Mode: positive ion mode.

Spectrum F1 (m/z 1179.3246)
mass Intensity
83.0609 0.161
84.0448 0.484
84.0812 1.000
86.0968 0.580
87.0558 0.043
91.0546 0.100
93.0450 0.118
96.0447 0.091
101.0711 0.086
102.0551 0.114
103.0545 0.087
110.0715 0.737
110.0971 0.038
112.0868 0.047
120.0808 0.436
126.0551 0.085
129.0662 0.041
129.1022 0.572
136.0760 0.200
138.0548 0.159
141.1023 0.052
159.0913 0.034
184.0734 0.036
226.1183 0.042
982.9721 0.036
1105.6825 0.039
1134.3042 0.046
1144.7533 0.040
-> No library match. No formula scored well. Low-mass fragments fit 136.0760 C8H10NO+, 120.0808 C8H10N+, 110.0715 C5H8N3+, 103.0545 C8H7+, 102.0551 C4H8NO2+, 101.0711 C4H9N2O+, 96.0447 C5H6NO+, 93.0450 C5H5N2+, 91.0546 C7H7+, 86.0968 C5H12N+, 84.0812 C5H10N+, 84.0448 C4H6NO+, 83.0609 C4H7N2+. Commonly read as 136.0760 (tyrosine immonium), 120.0808 (phenylalanine immonium), 110.0715 (histidine immonium), though other structures fit. Retention 367 s.

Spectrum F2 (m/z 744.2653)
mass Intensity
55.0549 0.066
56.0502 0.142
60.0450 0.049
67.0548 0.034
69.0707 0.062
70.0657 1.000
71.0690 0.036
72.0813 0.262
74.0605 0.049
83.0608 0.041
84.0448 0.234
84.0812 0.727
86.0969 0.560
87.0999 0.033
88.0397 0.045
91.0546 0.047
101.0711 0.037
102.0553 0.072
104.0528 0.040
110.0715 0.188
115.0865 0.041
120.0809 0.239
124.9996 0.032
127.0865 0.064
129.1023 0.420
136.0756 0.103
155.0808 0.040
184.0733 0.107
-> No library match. Formula candidates: C28H46N3O20+ (score 0.12, explains 100%). Low-mass fragments fit 120.0809 C8H10N+, 110.0715 C5H8N3+, 102.0553 C4H8NO2+, 86.0969 C5H12N+, 84.0812 C5H10N+, 84.0448 C4H6NO+, 72.0813 C4H10N+, 70.0657 C4H8N+, 69.0707 C5H9+, 56.0502 C3H6N+, 55.0549 C4H7+. Commonly read as 120.0809 (phenylalanine immonium), 110.0715 (histidine immonium), 84.0812 (lysine or pipecolate immonium), though other structures fit. Retention 361 s.

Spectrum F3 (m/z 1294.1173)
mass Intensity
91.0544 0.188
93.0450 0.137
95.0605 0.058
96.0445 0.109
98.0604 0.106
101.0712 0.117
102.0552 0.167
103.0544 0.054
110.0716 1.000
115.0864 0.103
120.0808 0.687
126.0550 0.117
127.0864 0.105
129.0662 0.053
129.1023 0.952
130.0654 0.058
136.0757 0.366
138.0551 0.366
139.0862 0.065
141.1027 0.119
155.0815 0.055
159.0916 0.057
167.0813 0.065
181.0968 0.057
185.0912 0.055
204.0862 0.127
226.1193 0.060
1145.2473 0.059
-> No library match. No formula scored well. Low-mass fragments fit 159.0916 C10H11N2+, 141.1027 C7H13N2O+, 130.0654 C9H8N+, 129.0662 C5H9N2O2+, 120.0808 C8H10N+, 115.0864 C5H11N2O+, 110.0716 C5H8N3+, 103.0544 C8H7+, 102.0552 C4H8NO2+, 101.0712 C4H9N2O+, 98.0604 C5H8NO+, 95.0605 C5H7N2+, 93.0450 C5H5N2+, 91.0544 C7H7+. Commonly read as 120.0808 (phenylalanine immonium), 110.0716 (histidine immonium), 91.0544 (benzyl or tropylium), though other structures fit. Retention 364 s.

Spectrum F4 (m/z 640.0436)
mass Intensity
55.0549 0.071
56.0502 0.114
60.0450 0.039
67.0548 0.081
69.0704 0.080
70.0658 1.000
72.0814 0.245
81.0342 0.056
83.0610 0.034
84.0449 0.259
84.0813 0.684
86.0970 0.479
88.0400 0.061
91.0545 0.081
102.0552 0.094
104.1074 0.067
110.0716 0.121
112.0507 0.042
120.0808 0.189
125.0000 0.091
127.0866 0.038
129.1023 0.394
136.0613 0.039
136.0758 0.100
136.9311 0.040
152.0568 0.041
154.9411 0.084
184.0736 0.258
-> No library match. No formula scored well. Low-mass fragments fit 120.0808 C8H10N+, 110.0716 C5H8N3+, 104.1074 C5H14NO+, 102.0552 C4H8NO2+, 91.0545 C7H7+, 88.0400 C3H6NO2+, 86.0970 C5H12N+, 84.0813 C5H10N+, 84.0449 C4H6NO+, 81.0342 C5H5O+, 72.0814 C4H10N+, 70.0658 C4H8N+, 69.0704 C5H9+, 67.0548 C5H7+, 56.0502 C3H6N+, 55.0549 C4H7+. Commonly read as 120.0808 (phenylalanine immonium), 84.0813 (lysine or pipecolate immonium), 84.0449 (glutamate or glutamine fragment), though other structures fit. Retention 360 s.

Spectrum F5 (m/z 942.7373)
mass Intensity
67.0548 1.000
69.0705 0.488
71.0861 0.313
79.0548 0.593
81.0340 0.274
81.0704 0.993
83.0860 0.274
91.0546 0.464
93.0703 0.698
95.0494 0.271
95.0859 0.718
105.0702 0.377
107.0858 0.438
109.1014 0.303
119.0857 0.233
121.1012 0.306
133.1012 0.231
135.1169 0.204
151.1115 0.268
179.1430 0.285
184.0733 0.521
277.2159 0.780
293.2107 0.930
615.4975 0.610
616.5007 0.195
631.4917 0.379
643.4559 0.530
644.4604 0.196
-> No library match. No formula scored well. Low-mass fragments fit 135.1169 C10H15+, 133.1012 C10H13+, 121.1012 C9H13+, 119.0857 C9H11+, 109.1014 C8H13+, 107.0858 C8H11+, 105.0702 C8H9+, 95.0859 C7H11+, 95.0494 C6H7O+, 93.0703 C7H9+, 91.0546 C7H7+, 83.0860 C6H11+, 81.0704 C6H9+, 81.0340 C5H5O+, 79.0548 C6H7+, 71.0861 C5H11+, 69.0705 C5H9+, 67.0548 C5H7+. Commonly read as 91.0546 (benzyl or tropylium), though other structures fit. Retention 273 s.

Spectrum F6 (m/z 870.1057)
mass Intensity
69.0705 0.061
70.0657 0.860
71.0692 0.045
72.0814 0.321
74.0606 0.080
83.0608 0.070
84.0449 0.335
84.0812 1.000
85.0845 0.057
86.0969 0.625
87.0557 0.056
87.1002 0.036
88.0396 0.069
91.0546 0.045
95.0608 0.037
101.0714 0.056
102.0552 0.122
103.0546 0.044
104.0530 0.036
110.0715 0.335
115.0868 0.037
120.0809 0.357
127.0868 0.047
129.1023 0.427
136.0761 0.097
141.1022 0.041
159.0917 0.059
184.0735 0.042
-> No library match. No formula scored well. Low-mass fragments fit 159.0917 C10H11N2+, 136.0761 C8H10NO+, 120.0809 C8H10N+, 110.0715 C5H8N3+, 102.0552 C4H8NO2+, 101.0714 C4H9N2O+, 88.0396 C3H6NO2+, 87.0557 C3H7N2O+, 86.0969 C5H12N+, 84.0812 C5H10N+, 84.0449 C4H6NO+, 83.0608 C4H7N2+, 74.0606 C3H8NO+, 72.0814 C4H10N+, 70.0657 C4H8N+, 69.0705 C5H9+. Commonly read as 120.0809 (phenylalanine immonium), 110.0715 (histidine immonium), 84.0812 (lysine or pipecolate immonium), though other structures fit. Retention 364 s.

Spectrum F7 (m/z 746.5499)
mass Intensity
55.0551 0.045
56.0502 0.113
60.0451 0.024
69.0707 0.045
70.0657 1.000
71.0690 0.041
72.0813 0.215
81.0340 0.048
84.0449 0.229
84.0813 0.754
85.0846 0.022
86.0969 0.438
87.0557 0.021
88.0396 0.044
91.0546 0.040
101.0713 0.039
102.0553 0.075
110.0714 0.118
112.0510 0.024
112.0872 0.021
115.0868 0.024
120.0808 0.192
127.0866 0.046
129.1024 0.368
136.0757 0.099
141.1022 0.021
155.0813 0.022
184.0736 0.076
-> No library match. No formula scored well. Low-mass fragments fit 120.0808 C8H10N+, 110.0714 C5H8N3+, 102.0553 C4H8NO2+, 86.0969 C5H12N+, 84.0813 C5H10N+, 84.0449 C4H6NO+, 72.0813 C4H10N+, 70.0657 C4H8N+, 56.0502 C3H6N+. Commonly read as 120.0808 (phenylalanine immonium), 84.0813 (lysine or pipecolate immonium), 84.0449 (glutamate or glutamine fragment), though other structures fit. Retention 367 s.

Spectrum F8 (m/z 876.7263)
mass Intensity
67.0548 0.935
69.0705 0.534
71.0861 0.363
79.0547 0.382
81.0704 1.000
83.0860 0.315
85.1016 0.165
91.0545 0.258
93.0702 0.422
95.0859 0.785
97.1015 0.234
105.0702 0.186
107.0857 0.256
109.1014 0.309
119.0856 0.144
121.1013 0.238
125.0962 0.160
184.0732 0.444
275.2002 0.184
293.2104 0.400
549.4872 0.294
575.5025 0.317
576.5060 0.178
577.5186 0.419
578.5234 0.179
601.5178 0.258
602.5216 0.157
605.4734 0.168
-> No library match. No formula scored well. Low-mass fragments fit 121.1013 C9H13+, 119.0856 C9H11+, 109.1014 C8H13+, 107.0857 C8H11+, 105.0702 C8H9+, 97.1015 C7H13+, 95.0859 C7H11+, 93.0702 C7H9+, 91.0545 C7H7+, 85.1016 C6H13+, 83.0860 C6H11+, 81.0704 C6H9+, 79.0547 C6H7+, 71.0861 C5H11+, 69.0705 C5H9+, 67.0548 C5H7+. Commonly read as 91.0545 (benzyl or tropylium), though other structures fit. Retention 324 s.

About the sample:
Organism or sample type: Mus musculus
Mass spectrometer: Q Exactive
Run details: extract: methanol-water (1:1); material: heart slices; treatment: carnitine; latitude and longitude as deposited: 35.19 N, 97.44 W; method: C8 column, positive mode, Q Exactive
Dataset: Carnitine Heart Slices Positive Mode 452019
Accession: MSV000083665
